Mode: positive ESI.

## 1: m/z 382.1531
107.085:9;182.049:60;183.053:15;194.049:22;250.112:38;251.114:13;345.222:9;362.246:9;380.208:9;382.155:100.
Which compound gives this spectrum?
Tentative composition C16H24N5O4S+. Retention 4.5 min.
Peak assignments: 107.085 C8H11+ | 194.049 C7H8N5S+ (C9H16O4 lost) | 250.112 C11H16N5S+ (C5H8O4 lost) | 382.155 precursor
Possible structures for C16H23N5O4S [M+H]+ (probability): CSc1nc(NCC=C(C)C)c2ncn(C3OC(CO)C(O)C3O)c2n1 (0.38) | C=C(C)CCNc1nc(SC)nc2c1ncn2C1OC(CO)C(O)C1O (0.06) | CSc1nc2c(NCC=C(C)C)ncnc2n1C1OC(CO)C(O)C1O (0.05) | not listed (0.51)

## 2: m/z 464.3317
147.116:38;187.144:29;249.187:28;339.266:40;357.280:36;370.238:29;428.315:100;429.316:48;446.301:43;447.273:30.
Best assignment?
Ion formula C27H46NO5+; adduct and structure open. This scan alone may not settle the call. Retention 6.1 min.

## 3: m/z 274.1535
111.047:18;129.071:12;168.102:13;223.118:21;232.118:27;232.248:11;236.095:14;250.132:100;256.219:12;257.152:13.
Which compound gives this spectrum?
No formula scored well. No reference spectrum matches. Retention 4.8 min.

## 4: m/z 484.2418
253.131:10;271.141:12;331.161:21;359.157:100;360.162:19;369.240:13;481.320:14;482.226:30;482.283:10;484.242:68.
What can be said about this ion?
Ion C26H34N3O6+, likely [M+H]+ of C26H33N3O6; structure open. Likely class: Tetrapyrroles and derivatives. This scan alone may not settle the call. Retention 4.4 min.
Peak assignments: 253.131 C16H17N2O+ | 331.161 C18H23N2O4+ (C8H11NO2 lost) | 359.157 C19H23N2O5+ (C7H11NO lost) | 369.240 C24H33O3+ (C2HN3O3 lost) | 484.242 precursor

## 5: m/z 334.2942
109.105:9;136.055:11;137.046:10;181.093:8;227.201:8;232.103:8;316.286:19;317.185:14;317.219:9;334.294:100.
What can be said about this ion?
Tentative composition C18H40NO4+. This scan alone may not settle the call. Retention 6.0 min.

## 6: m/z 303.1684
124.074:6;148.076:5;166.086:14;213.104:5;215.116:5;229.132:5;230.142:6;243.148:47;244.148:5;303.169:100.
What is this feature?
[M+H]+ of C17H22N2O3; a weak lead is CCC1=C(C)C(=O)NC1=Cc1[nH]c(C)c(CCC(=O)O)c1C or something close to it. Likely class: Tetrapyrroles and derivatives. Retention 4.9 min.
Peak assignments: 124.074 C7H10NO+ (C10H13NO2 lost) | 148.076 C9H10NO+ (C8H13NO2 lost) | 166.086 C9H12NO2+ (C8H11NO lost) | 215.116 C13H15N2O+ (C4H8O2 lost) | 229.132 C14H17N2O+ (C3H6O2 lost) | 243.148 C15H19N2O+ (C2H4O2 lost) | 303.169 precursor
Possible structures for C17H22N2O3 [M+H]+ (probability): CCC1=C(C)C(=O)NC1=Cc1[nH]c(C)c(CCC(=O)O)c1C (0.19) | CCC1=C(CC)C(=Cc2[nH]cc(CCC(=O)O)c2C)NC1=O (0.04) | CCC1=C(C)C(=O)NC1=Cc1cc(C)c(CCCC(=O)O)[nH]1 (0.03) | not listed (0.74)

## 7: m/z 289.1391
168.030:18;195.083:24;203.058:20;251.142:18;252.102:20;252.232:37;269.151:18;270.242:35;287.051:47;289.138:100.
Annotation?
Tentative composition C15H22NaO4+. This scan alone may not settle the call. Much of the strong signal is not assigned to this ion. Retention 4.4 min.

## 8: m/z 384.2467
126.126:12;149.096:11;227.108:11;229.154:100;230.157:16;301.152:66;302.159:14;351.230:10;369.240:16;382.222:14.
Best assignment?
Small ions: 126.126 C8H16N+. No formula scored well. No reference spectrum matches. Retention 3.9 min.

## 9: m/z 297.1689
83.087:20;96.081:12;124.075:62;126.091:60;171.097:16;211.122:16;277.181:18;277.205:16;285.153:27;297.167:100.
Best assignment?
Small ions: 96.081 C6H10N+. No formula scored well. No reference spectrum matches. Retention 4.0 min.

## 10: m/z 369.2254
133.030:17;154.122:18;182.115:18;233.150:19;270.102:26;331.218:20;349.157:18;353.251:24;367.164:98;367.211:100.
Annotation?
No formula scored well. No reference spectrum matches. Retention 3.7 min.

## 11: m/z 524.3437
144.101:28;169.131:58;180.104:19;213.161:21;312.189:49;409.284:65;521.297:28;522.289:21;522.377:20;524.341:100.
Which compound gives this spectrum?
Tentative composition C26H46N5O6+. This scan alone may not settle the call. Retention 3.8 min.
Peak assignments: 144.101 C7H14NO2+ | 524.341 precursor
Possible structures for C26H45N5O6 [M+H]+ (probability): CC(C)CC(NC(=O)C(N)C(C)C)C(=O)N1CCCC1C(=O)NC(C(=O)N1CCCC1C(=O)O)C(C)C (0.19) | CC(C)CC(NC(=O)C(NC(=O)C1CCCN1C(=O)C(N)C(C)C)C(C)C)C(=O)N1CCCC1C(=O)O (0.05) | not listed (0.76)

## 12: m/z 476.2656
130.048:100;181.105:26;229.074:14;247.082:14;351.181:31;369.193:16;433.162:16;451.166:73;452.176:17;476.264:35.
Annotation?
Tentative composition C23H42NO7S+. This scan alone may not settle the call. Retention 3.8 min.
Peak assignments: 130.048 C5H8NO3+ | 229.074 C7H17O6S+ | 351.181 C16H31O6S+ (C7H11NO lost) | 476.264 precursor

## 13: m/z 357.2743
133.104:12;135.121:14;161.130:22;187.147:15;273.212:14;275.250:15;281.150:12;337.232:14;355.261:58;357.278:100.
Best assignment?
Formula candidates: C19H37N2O4+ (40% of fragment height). The first would be C19H36N2O4 as [M+H]+. Under C19H37N2O4+: fragment formulas: 275.250 C18H31N2+, 187.147 C14H19+, 161.130 C12H17+. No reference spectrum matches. Retention 6.0 min.

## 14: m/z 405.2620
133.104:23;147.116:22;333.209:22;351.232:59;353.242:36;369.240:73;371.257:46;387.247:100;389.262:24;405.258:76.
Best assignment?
Ion C24H37O5+, likely [M+H]+ of C24H36O5; structure open. Retention 3.9 min.

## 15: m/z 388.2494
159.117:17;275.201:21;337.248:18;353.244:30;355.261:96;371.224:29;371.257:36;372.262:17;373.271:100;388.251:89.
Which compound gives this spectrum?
Losses from the precursor: NH3 to 371.224. Small ions: 159.117 C12H15+. No formula scored well. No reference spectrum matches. Retention 5.3 min.

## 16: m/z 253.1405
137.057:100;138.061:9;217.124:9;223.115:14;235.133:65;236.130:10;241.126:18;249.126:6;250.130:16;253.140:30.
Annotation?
Tentative composition C14H21O4+. This scan alone may not settle the call. Much of the strong signal is not assigned to this ion. Retention 4.2 min.

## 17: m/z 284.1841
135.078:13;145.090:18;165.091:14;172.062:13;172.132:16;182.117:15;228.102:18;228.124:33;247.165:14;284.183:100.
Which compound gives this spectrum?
Tentative composition C15H26NO4+. This scan alone may not settle the call. Retention 3.5 min.

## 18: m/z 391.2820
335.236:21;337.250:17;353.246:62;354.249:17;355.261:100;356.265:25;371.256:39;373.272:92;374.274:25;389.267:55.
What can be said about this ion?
Ion formula C24H39O4+; adduct and structure open. Retention 5.1 min.

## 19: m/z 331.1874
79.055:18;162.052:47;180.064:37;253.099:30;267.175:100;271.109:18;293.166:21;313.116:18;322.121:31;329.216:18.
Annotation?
Small ions: 79.055 C6H7+. No formula scored well. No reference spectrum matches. Retention 4.0 min.

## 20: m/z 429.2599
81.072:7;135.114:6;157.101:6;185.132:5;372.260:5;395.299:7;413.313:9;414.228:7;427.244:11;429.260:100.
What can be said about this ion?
Ion formula C24H38NaO5+; adduct and structure open. This ion alone may not settle the call. Retention 4.5 min.

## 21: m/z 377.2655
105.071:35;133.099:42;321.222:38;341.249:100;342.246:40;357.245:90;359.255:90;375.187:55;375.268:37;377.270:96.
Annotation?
Ion formula C23H37O4+; adduct and structure open. This scan alone may not settle the call. Retention 4.6 min.

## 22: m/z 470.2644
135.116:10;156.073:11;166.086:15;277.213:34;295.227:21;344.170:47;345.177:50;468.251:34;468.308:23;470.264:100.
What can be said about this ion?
Formula candidates: C26H36N3O5+ (75% of fragment height). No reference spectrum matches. Retention 3.7 min.

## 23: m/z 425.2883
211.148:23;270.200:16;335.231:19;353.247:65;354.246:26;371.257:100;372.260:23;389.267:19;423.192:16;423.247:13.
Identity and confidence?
Ion C24H41O6+, likely [M+H]+ of C24H40O6; structure open. Likely class: Steroids and steroid derivatives. Retention 3.6 min.
Peak assignments: 211.148 C16H19+ | 353.247 C24H33O2+ (H8O4 lost) | 371.257 C24H35O3+ (3 H2O lost) | 389.267 C24H37O4+ (2 H2O lost)

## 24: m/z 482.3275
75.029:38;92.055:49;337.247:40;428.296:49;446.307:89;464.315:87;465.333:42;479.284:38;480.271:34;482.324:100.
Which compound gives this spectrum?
Ion formula C27H48NO4S+; adduct and structure open. This scan alone may not settle the call. Retention 5.2 min.

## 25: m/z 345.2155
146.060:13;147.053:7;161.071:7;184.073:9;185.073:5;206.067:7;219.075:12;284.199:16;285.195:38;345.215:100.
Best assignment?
Ion C20H29N2O3+, likely [M+H]+ of C20H28N2O3; structure open. Retention 5.7 min.
Peak assignments: 146.060 C9H8NO+ (C11H21NO2 lost) | 147.053 C8H7N2O+ (C12H22O2 lost) | 161.071 C9H9N2O+ (C11H20O2 lost) | 184.073 C12H10NO+ (C8H19NO2 lost) | 219.075 C11H11N2O3+ (C9H18 lost) | 284.199 C19H26NO+ (CH3NO2 lost) | 285.195 C18H25N2O+ (C2H4O2 lost) | 345.215 precursor

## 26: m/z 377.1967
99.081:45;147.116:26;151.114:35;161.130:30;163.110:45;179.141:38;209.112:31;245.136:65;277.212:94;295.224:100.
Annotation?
No formula scored well. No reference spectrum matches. Retention 4.0 min.

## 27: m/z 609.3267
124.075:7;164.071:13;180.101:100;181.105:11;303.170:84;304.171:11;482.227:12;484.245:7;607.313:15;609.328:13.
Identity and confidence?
Ion C33H45N4O7+, likely [M+H]+ of C33H44N4O7; structure open. Likely class: Tetrapyrroles and derivatives. Retention 4.4 min.
Peak assignments: 124.075 C7H10NO+ | 164.071 C9H10NO2+ | 180.101 C10H14NO2+ | 609.328 precursor
Possible structures for C33H44N4O7 [M+H]+ (probability): CCC1=C(C)C(Cc2[nH]c(Cc3[nH]c(CC4NC(=O)C(C)=C4CCO)c(C)c3CCC(=O)O)c(CCC(=O)O)c2C)NC1=O (0.30) | CC=C1C(=O)NC(Cc2[nH]c(Cc3[nH]c(=CC4NC(=O)C(C)C4CC)c(=CO)c3CCC(=O)O)c(CCC(=O)O)c2C)C1C (0.04) | CCC1C(=O)NC(Cc2[nH]c(Cc3[nH]c(C=C4NC(=O)C(C)C4CC)c(C)c3CCC(=O)O)c(CCC(=O)O)c2C)C1=CO (0.04) | not listed (0.62)

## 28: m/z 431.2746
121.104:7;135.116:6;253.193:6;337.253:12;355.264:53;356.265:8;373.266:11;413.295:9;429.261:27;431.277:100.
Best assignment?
Tentative composition C24H40NaO5+. Retention 5.2 min.
Peak assignments: 135.116 C10H15+ | 337.253 C24H33O+ (H7NaO4 lost) | 355.264 C24H35O2+ (H5NaO3 lost) | 373.266 C22H38NaO3+ (C2H2O2 lost) | 431.277 precursor

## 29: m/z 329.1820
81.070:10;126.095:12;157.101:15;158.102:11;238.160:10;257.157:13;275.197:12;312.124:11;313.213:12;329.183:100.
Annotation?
Tentative composition C17H26N2NaO3+. This ion alone may not settle the call. Retention 4.3 min.

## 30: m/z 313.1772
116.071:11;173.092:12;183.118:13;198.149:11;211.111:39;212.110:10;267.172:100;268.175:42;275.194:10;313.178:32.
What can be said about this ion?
Ion formula C20H25O3+; adduct and structure open. This scan alone may not settle the call. Retention 4.0 min.
Peak assignments: 211.111 C15H15O+ (C5H10O2 lost) | 267.172 C19H23O+ (CH2O2 lost) | 313.178 precursor

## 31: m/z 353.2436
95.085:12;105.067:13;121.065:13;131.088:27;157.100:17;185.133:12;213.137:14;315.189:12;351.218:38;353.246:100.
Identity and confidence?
Tentative composition C24H33O2+. This scan alone may not settle the call. Retention 4.1 min.

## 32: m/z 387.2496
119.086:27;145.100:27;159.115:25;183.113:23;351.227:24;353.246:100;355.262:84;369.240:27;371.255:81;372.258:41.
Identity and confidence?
Tentative composition C24H35O4+. Retention 4.6 min.

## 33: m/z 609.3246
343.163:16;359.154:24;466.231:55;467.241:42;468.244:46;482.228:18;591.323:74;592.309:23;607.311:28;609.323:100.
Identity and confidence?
Ion C33H45N4O7+, likely [M+H]+ of C33H44N4O7; structure open. Likely class: Tetrapyrroles and derivatives. This scan alone may not settle the call. Retention 3.7 min.
Peak assignments: 359.154 C14H23N4O7+ | 467.241 C28H35O6+ (C5H10N4O lost) | 468.244 C26H34N3O5+ (C7H11NO2 lost) | 609.323 precursor

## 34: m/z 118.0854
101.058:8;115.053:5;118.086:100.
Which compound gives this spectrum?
Tentative composition C5H12NO2+. This scan alone may not settle the call. Retention 5.3 min.
Peak assignments: 101.058 C5H9O2+ (NH3 lost) | 118.086 precursor

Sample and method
Sample origin: Mus musculus
Mass spectrometer: maXis
This injection: genotype: Iga knockout; extract: ethanol-water (9:1); antibiotics: none; health: FVB, NASH driven HCC, no IgA; time: 5 months; treatment: high-fat diet; material: feces; strain: FVB; method: reverse phase C18, ESI positive, maXis Impact HD
Project: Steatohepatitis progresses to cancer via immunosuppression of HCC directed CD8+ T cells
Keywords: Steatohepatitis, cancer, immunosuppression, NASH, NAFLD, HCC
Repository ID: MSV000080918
